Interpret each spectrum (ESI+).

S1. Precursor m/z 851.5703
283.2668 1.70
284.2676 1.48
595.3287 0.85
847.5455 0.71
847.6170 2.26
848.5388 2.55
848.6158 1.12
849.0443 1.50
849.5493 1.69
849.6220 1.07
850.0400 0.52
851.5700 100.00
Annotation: Best ion formula, uncertain: C42H84NaO15+. Another ion of the same compound would help confirm this. Retention 435 s.

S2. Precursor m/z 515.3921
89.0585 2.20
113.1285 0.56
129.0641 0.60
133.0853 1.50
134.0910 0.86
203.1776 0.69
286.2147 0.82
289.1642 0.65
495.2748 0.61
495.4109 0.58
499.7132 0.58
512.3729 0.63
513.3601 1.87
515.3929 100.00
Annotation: Best ion formula, uncertain: C27H56NaO7+. A better scan would help confirm this. Retention 436 s.

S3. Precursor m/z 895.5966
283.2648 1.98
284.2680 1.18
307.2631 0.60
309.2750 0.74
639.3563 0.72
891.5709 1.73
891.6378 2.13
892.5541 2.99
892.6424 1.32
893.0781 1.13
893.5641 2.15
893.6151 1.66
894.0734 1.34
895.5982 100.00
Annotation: Best ion formula, uncertain: C44H88NaO16+. Another ion of the same compound would help confirm this. Retention 433 s.

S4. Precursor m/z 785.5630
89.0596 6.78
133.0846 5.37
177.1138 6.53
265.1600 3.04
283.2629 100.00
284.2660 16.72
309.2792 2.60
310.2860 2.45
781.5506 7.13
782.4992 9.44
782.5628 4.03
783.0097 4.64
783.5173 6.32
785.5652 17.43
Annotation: Best ion formula, uncertain: C40H81O14+. Another ion of the same compound would help confirm this. Retention 437 s.
Annotated peaks: m/z 785.5652 C40H81O14+ (precursor); m/z 283.2629 C18H35O2+; m/z 89.0596 C4H9O2+

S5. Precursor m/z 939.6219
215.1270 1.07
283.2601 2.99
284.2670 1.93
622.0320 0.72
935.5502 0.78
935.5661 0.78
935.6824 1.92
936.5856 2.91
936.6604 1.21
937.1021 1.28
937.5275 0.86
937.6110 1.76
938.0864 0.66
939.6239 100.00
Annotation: Best ion formula, uncertain: C46H92NaO17+. A better scan would help confirm this. Retention 433 s.

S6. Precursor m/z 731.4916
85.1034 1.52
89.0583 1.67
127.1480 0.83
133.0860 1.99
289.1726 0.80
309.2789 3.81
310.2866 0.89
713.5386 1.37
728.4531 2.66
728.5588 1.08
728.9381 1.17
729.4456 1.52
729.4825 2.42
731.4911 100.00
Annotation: Low-mass fragments fit 133.0860 C6H13O3+, 127.1480 C9H19+. Possible markers: 133.0860 (polyethylene glycol unit). No formula scored well. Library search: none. Retention 432 s.

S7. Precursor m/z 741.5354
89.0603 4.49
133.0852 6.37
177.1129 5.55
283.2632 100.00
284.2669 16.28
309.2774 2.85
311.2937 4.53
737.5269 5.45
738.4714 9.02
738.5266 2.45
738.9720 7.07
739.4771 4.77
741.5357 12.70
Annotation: Tentatively CCCCCCCCCCCCCCCC(=O)OCCOCCOCCOCCOCCOCCOCCOCCOCCOCCOCCO or a related isomer (C38H76O13, [M+H]+). Retention 439 s.
Annotated peaks: m/z 741.5357 C38H77O13+ (precursor); m/z 311.2937 C20H39O2+; m/z 283.2632 C18H35O2+; m/z 133.0852 C6H13O3+; m/z 89.0603 C4H9O2+
Chance of each structure for C38H76O13 [M+H]+: 67% CCCCCCCCCCCCCCCC(=O)OCCOCCOCCOCCOCCOCCOCCOCCOCCOCCOCCO; 33% none of these

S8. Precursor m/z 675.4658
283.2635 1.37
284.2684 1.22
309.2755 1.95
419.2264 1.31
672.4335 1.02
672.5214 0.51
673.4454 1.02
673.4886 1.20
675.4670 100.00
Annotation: Best ion formula, uncertain: C34H68NaO11+. A better scan would help confirm this. Retention 439 s.
